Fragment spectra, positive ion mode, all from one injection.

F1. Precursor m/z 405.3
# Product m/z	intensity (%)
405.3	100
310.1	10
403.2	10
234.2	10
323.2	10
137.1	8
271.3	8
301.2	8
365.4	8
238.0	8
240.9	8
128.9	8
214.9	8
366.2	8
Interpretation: Tentative composition C22H38NaO5+. Another ion of the same compound would help confirm this. tR 5.5 min.

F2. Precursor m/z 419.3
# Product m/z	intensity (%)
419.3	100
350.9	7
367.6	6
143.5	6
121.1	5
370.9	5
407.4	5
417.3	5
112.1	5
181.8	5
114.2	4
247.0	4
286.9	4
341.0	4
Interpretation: The ion is C23H40NaO5+. Another ion of the same compound would help confirm this. tR 6.5 min.

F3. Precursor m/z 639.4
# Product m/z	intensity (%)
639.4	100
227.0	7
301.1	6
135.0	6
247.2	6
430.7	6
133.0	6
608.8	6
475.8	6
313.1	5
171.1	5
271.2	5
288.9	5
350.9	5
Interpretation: Tentative composition C33H60NaO10+. Another ion of the same compound would help confirm this. tR 6.2 min.

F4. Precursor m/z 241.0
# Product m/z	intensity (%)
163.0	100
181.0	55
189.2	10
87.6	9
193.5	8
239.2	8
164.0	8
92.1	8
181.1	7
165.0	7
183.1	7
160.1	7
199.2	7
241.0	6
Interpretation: Reads as inorganic or metal-containing ion. A better scan would help confirm this. tR 3.8 min.

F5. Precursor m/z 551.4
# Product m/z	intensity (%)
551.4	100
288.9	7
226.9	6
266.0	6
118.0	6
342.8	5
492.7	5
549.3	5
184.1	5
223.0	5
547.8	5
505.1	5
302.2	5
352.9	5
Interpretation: Tentative composition C29H52NaO8+. Another ion of the same compound would help confirm this. tR 6.3 min.

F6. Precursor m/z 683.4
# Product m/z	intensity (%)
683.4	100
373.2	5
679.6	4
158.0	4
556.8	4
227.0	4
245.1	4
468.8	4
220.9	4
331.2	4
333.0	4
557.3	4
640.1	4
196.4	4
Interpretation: Tentative composition C35H64NaO11+. Another ion of the same compound would help confirm this. tR 6.2 min.

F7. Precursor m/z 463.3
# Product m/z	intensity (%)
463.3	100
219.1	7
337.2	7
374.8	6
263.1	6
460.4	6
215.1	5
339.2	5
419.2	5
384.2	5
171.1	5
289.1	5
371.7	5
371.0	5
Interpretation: Tentative composition C25H44NaO6+. Another ion of the same compound would help confirm this. tR 6.4 min.

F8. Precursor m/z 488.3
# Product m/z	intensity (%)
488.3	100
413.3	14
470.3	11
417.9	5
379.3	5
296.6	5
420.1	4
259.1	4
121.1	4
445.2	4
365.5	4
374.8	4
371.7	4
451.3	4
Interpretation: Tentative composition C26H43NNaO6+. A better scan would help confirm this. tR 3.0 min.

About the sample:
Sample origin: Cyanobacteria
MS platform: maXis
Preparation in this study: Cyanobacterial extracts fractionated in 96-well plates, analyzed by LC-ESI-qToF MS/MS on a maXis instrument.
Method: LC-ESI-qToF MS/MS, maXis
Data set: Cyanobacteria
